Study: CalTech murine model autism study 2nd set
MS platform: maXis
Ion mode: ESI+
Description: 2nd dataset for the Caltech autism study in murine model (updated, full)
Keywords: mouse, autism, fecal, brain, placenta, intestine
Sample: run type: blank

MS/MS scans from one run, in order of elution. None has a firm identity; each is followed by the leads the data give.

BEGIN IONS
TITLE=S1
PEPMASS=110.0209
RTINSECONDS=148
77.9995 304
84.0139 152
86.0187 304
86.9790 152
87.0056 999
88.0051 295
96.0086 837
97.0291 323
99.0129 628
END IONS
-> Probably not a sample metabolite as such: magnesium adduct ion, MgC2H4N3O+. This scan alone may not settle the call.

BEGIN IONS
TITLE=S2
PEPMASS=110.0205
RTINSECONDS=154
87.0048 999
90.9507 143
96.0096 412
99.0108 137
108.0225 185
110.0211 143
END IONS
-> Probably not a sample metabolite as such: magnesium adduct ion, MgC2H4N3O+. This scan alone may not settle the call.

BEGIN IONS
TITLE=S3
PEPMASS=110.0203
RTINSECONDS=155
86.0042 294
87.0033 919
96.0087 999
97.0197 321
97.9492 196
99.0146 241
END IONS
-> Probably not a sample metabolite as such: magnesium adduct ion, MgC2H4N3O+. This scan alone may not settle the call.

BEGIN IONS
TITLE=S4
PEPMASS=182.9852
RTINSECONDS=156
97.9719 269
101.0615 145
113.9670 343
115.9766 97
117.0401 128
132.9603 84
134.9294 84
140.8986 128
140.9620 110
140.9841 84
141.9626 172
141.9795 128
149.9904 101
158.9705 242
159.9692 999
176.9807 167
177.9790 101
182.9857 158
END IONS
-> Reads as inorganic or metal-containing ion. This scan alone may not settle the call.

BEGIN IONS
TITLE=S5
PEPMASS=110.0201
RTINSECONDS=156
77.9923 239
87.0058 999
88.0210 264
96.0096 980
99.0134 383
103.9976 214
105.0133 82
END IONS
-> Probably not a sample metabolite as such: magnesium adduct ion, MgC2H7O2Na+. This scan alone may not settle the call.

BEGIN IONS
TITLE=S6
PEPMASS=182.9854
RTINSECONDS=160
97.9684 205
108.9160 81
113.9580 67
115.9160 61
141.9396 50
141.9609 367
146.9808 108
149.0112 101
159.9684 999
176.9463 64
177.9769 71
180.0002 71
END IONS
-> Reads as inorganic or metal-containing ion.

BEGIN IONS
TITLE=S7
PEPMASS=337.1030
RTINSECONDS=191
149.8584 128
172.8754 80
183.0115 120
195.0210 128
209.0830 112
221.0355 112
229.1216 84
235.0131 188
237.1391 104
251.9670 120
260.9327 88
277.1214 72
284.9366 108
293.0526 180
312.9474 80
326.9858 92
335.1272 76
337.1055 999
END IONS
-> Ion formula probably C18H18NaO5+. This ion alone may not settle the call.

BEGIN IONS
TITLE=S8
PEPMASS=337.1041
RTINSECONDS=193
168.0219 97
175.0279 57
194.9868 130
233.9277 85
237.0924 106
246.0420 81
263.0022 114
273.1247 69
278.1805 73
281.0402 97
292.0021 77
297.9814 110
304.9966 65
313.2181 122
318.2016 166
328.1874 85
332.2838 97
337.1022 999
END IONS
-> The ion is C18H18NaO5+. This ion alone may not settle the call.

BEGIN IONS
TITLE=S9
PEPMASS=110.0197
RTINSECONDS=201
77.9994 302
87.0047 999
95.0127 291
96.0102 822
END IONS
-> Probably not a sample metabolite as such: magnesium adduct ion, MgC2H7O2Na+. This scan alone may not settle the call.

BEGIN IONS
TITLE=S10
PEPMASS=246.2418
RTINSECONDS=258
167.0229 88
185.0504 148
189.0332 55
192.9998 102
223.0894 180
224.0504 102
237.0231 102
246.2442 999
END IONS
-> Ion formula probably C14H32NO2+. This scan alone may not settle the call.

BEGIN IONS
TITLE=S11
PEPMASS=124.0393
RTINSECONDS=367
80.0504 107 C5H6N+ (loss of CO2)
95.0830 24
124.0383 999 precursor
END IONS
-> Ion formula probably C6H6NO2+. This scan alone may not settle the call.

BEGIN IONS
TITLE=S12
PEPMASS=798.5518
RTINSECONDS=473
234.9616 41
258.1165 45
308.2959 42 C20H38NO+
308.3156 43
309.2948 48
326.3059 151 C20H40NO2+
401.0707 46
479.1607 41
520.5058 171 C34H66NO2+
526.9271 41
538.5194 999 C34H68NO3+
539.4489 45
539.5258 319
540.5277 117
556.5321 65 C34H70NO4+
636.5048 66 C34H70NO9+
746.9805 42
798.5485 231 precursor
END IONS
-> Probably PI-Cer 34:0;O3, C40H80NO12P, as [M+H]+.

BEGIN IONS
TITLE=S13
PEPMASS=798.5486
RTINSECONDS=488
254.2446 46
284.2896 50
326.2993 100
520.5109 54 C34H66NO2+
538.5187 999 C34H68NO3+
539.5209 451
540.5265 65
541.5361 52 C38H69O+
636.4907 64
798.5568 89 precursor
END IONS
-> Probably PI-Cer 34:0;O3, C40H80NO12P, as [M+H]+.

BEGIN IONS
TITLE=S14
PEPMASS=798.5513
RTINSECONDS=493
266.2790 41
308.2917 95
326.3057 104 C20H40NO2+
520.4968 70
538.4571 41 C29H65NO5P+
538.5189 999 C34H68NO3+
539.5264 339
540.5220 48
541.5424 62
636.4943 178 C34H71NO7P+
637.4987 46
END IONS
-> A weak lead: PI-Cer 34:0;O3, C40H80NO12P, [M+H]+.

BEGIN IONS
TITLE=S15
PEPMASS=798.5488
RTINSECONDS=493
280.2990 43 C19H38N+
308.2942 81 C20H38NO+
312.2968 57
326.3060 43 C20H40NO2+
399.3055 41
412.6674 49
486.9893 43
495.7265 43
520.5001 62
521.5154 45
538.4483 72 C32H60NO5+
538.5214 999 C34H68NO3+
539.5259 408
540.5267 90
569.0111 41
636.4957 219 C34H71NO7P+
637.5042 92 C38H69O7+
798.5493 97 precursor
END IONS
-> A weak lead: PI-Cer 34:0;O3, C40H80NO12P, [M+H]+.
